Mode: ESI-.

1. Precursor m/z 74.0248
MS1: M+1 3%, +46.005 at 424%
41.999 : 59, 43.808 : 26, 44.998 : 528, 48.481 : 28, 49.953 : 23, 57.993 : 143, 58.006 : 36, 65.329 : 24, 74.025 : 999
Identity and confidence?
Ion C2H4NO2-, likely [M-H]- of C2H5NO2; structure open. Likely class: Carboxylic acids and derivatives. Estimated probability 0.97. Observed at 228 s. Collision energy 30.
Peak assignments: 41.999 CNO- (loss of CH4O); 44.998 CHO2- (loss of CH3N); 57.993 CNO2- (loss of CH4); 74.025 C2H4NO2- (precursor)
Possible structures for C2H5NO2 [M-H]- (probability): Acetohydroxamic acid, CC(=O)NO 42%; Glycine, NCC(=O)O 5%; none of these 53%

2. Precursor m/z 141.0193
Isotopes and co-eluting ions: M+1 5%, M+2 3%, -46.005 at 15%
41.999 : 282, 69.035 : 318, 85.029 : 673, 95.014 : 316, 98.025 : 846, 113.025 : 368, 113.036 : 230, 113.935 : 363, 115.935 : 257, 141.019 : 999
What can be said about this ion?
Losses from the precursor: CO to 113.025, CH2O2 to 95.014. Fragments with one fitting formula: 113.025 C5H5O3-, 95.014 C5H3O2-, 85.029 C4H5O2-, 69.035 C4H5O-. Often a marker: 113.025 (hexuronic acid or hexose fragment); isomers are possible. Observed at 229 s. Collision energy 30.

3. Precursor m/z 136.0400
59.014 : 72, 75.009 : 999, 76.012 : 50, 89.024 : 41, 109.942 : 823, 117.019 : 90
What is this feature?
No annotation. The spectrum may be mixed. Observed at 221 s. Collision energy 30.

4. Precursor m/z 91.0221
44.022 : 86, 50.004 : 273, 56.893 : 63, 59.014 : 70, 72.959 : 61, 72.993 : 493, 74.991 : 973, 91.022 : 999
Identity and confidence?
No confident match or formula. The spectrum may be mixed. Observed at 223 s. Collision energy 30.

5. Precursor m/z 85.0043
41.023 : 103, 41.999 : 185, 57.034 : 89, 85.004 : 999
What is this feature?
Ion formula C2HN2O2-; adduct and structure open. The spectrum may be mixed. Observed at 231 s. Collision energy 30.

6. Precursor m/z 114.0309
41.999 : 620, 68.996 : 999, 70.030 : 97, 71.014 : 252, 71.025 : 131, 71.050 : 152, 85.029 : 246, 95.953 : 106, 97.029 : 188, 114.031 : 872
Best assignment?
Ion C3H4N3O2-, likely [M-H]- of C3H5N3O2; structure open. The spectrum may be mixed. Observed at 228 s. Collision energy 30.

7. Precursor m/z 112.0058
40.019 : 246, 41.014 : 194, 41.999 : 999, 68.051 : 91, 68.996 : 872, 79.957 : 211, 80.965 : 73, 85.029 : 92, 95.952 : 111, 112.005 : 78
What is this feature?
Fragments with one fitting formula: 40.019 C2H2N-. The spectrum may be mixed. Observed at 225 s. Collision energy 30.

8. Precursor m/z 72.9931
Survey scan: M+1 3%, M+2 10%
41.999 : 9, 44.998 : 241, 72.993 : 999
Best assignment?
Ion C2HO3-, likely [M-H]- of C2H2O3; structure open. Estimated probability 0.98. Observed at 227 s. Collision energy 30.
Peak assignments: 44.998 CHO2- (loss of CO); 72.993 C2HO3- (precursor)
Possible structures for C2H2O3 [M-H]- (probability): glyoxylate, O=CC(=O)O 23%; 3-hydroxyoxiran-2-one, O=C1OC1O 5%; 2,4-dioxabicyclo[1.1.0]butan-1-ol, OC12OC1O2 5%; dioxet-3-ol, Oc1coo1 3%; none of these 64%

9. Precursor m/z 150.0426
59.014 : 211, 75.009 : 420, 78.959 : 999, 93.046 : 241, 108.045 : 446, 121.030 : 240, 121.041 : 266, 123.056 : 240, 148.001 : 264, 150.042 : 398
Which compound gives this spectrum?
Fragments with one fitting formula: 108.045 C6H6NO-, 93.046 C5H5N2-, 75.009 C2H3O3-, 59.014 C2H3O2-. Observed at 222 s. Collision energy 30.

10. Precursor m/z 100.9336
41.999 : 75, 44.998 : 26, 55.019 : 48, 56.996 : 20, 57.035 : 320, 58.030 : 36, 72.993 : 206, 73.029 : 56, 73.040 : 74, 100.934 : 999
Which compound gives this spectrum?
Unassigned. The spectrum may be mixed. Observed at 221 s. Collision energy 30.

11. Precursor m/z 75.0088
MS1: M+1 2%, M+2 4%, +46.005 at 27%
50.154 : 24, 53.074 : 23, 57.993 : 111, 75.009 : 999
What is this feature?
Ion formula C2H3O3-; adduct and structure open. This scan alone may not settle the call. Observed at 227 s. Collision energy 30.

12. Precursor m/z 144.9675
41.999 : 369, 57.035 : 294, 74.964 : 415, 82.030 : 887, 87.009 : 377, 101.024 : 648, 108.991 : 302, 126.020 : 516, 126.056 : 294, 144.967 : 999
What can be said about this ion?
Tentative composition C3HClF3O-. This scan alone may not settle the call. Some main peaks are unassigned, so the spectrum may be mixed. The spectrum may be mixed. Observed at 223 s. Collision energy 30.

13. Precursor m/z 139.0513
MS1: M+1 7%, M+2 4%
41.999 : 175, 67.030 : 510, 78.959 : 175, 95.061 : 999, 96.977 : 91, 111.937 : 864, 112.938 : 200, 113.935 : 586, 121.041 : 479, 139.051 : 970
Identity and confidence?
Likely imidazole propionate, O=C(O)CCc1c[nH]cn1 (C6H8N2O2, [M-H]-). Estimated probability 0.87. Observed at 234 s. Collision energy 30.
Peak assignments: 41.999 CNO- (loss of C5H7NO); 67.030 C3H3N2- (loss of C3H4O2); 95.061 C5H7N2- (loss of CO2); 121.041 C6H5N2O- (loss of H2O); 139.051 C6H7N2O2- (precursor)
Possible structures for C6H8N2O2 [M-H]- (probability): imidazole propionate, O=C(O)CCc1c[nH]cn1 87%; none of these 13%

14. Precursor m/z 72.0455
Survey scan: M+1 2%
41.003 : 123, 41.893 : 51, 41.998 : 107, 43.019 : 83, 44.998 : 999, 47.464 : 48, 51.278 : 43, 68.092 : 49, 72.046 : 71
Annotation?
Ion formula C3H6NO-; adduct and structure open. Observed at 220 s. Collision energy 30.

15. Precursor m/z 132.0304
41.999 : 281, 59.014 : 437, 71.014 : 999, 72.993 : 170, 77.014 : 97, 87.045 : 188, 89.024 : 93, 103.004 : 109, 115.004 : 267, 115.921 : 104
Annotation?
Fragments with one fitting formula: 115.004 C4H3O4-, 103.004 C3H3O4-, 89.024 C3H5O3-, 72.993 C2HO3-, 71.014 C3H3O2-, 59.014 C2H3O2-. The spectrum may be mixed. Observed at 220 s. Collision energy 30.

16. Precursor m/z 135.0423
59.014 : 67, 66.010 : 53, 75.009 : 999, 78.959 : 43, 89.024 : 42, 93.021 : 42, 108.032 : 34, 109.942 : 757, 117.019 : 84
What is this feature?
Tentative composition C4H3N6-. The call may need more than this one scan. The spectrum may be mixed. Observed at 226 s. Collision energy 30.

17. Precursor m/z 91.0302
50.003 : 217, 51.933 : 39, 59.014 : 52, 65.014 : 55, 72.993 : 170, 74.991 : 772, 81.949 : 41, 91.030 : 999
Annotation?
No confident match or formula. The spectrum may be mixed. Observed at 226 s. Collision energy 30.

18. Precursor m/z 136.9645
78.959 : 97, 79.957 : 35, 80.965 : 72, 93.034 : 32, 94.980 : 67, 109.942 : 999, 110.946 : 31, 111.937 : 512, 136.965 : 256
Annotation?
Likely inorganic or metal-containing ion. Estimated probability 0.80. The spectrum may be mixed. Observed at 228 s. Collision energy 30.

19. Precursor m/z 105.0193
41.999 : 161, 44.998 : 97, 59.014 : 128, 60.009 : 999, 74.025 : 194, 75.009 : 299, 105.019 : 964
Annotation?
Ion formula C3H5O4-; adduct and structure open. Observed at 223 s. Collision energy 30.

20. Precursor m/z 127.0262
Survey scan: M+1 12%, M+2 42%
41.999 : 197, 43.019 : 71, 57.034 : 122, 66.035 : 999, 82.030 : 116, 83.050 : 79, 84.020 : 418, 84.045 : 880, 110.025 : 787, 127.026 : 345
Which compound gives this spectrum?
Losses from the precursor: HNCO to 84.020. Fragments with one fitting formula: 110.025 C5H4NO2-, 82.030 C4H4NO-, 66.035 C4H4N-, 57.034 C3H5O-. Observed at 234 s. Collision energy 30.

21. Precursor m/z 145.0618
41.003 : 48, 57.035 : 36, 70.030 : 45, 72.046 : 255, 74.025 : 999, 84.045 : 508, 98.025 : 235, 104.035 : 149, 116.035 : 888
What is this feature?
Fragments with one fitting formula: 116.035 C4H6NO3-, 104.035 C3H6NO3-, 98.025 C4H4NO2-, 84.045 C4H6NO-, 74.025 C2H4NO2-, 72.046 C3H6NO-. Often a marker: 74.025 (glycinate); isomers are possible. The spectrum may be mixed. Observed at 219 s. Collision energy 30.

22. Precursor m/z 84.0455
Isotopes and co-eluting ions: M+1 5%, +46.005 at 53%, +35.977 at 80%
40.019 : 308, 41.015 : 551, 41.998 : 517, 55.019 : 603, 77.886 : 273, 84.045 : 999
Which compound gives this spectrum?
Ion C4H6NO-, likely [M-H]- of C4H7NO; structure open. Estimated probability 0.76. Observed at 233 s. Collision energy 30.
Peak assignments: 40.019 C2H2N- (loss of C2H4O); 41.998 CNO- (loss of C3H6); 55.019 C3H3O- (loss of CH3N); 84.045 C4H6NO- (precursor)

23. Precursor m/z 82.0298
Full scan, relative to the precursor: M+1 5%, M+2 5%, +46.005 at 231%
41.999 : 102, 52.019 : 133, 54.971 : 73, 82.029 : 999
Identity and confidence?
Ion C4H4NO-, likely [M-H]- of C4H5NO; structure open. Estimated probability 0.81. Observed at 218 s. Collision energy 30.
Peak assignments: 41.999 CNO- (loss of C3H4); 52.019 C3H2N- (loss of CH2O); 82.029 C4H4NO- (precursor)

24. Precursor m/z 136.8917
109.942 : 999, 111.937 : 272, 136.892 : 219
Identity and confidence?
Likely inorganic or metal-containing ion. Estimated probability 0.80. The spectrum may be mixed. Observed at 220 s. Collision energy 30.

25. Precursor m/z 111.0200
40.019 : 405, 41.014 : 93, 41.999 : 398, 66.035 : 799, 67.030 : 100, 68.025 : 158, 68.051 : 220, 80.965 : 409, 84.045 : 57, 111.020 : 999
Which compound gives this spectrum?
Ion C4H3N2O2-, likely [M-H]- of C4H4N2O2; structure open. The spectrum may be mixed. Observed at 219 s. Collision energy 30.

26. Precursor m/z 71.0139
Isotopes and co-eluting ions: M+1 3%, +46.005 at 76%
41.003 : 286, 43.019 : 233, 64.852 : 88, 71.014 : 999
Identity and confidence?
Ion C3H3O2-, likely [M-H]- of C3H4O2; structure open. Estimated probability 0.95. Observed at 227 s. Collision energy 30.
Peak assignments: 41.003 C2HO- (loss of CH2O); 43.019 C2H3O- (loss of CO); 71.014 C3H3O2- (precursor)
Possible structures for C3H4O2 [M-H]- (probability): Acrylic acid, C=CC(=O)O 36%; none of these 64%

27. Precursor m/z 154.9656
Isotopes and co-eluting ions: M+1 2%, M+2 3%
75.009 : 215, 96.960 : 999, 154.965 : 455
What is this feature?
Tentatively 2-(sulfooxy)acetic acid, O=C(O)COS(=O)(=O)O (C2H4O6S, [M-H]-). Likely class: Organic sulfuric acids and derivatives. Estimated probability 0.57. Observed at 225 s. Collision energy 30.
Peak assignments: 75.009 C2H3O3- (loss of SO3); 96.960 HO4S- (loss of C2H2O2); 154.965 C2H3O6S- (precursor)
Possible structures for C2H4O6S [M-H]- (probability): 2-(sulfooxy)acetic acid, O=C(O)COS(=O)(=O)O 57%; none of these 43%

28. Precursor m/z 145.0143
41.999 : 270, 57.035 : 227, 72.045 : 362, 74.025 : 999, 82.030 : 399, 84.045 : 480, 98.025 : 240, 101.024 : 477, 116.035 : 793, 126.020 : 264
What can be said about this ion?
Ion formula C5H5O5-; adduct and structure open. Another ion of the same compound would help confirm this. Some main peaks are unassigned, so the spectrum may be mixed. The spectrum may be mixed. Observed at 221 s. Collision energy 30.

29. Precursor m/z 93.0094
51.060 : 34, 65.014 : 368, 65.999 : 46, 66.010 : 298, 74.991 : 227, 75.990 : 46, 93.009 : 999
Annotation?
Ion C4HN2O-, likely [M-H]- of C4H2N2O; structure open. The spectrum may be mixed. Observed at 232 s. Collision energy 30.

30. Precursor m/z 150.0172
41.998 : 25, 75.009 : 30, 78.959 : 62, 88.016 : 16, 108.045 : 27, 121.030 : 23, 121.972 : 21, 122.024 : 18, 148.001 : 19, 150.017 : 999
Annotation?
Ion formula C5H5NNaO3-; adduct and structure open. Another ion of the same compound would help confirm this. Observed at 222 s. Collision energy 30.

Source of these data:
Instrument: Thermo Orbitrap Exploris 120
Preparation in this study: Cells scraped in cold 80% methanol, sonicated, dried under nitrogen, reconstituted; HILIC (BEH Amide) negative-mode Orbitrap Exploris 120, m/z 70-1050, MS2 HCD; pooled QC injected every 10 runs.
Run type: pooled QC
Sample: material: Tumor cells; chromatography: HILIC; ACQUITY UPLC BEH Amide (150 x 2.1 mm, 1.7 μm)
Title: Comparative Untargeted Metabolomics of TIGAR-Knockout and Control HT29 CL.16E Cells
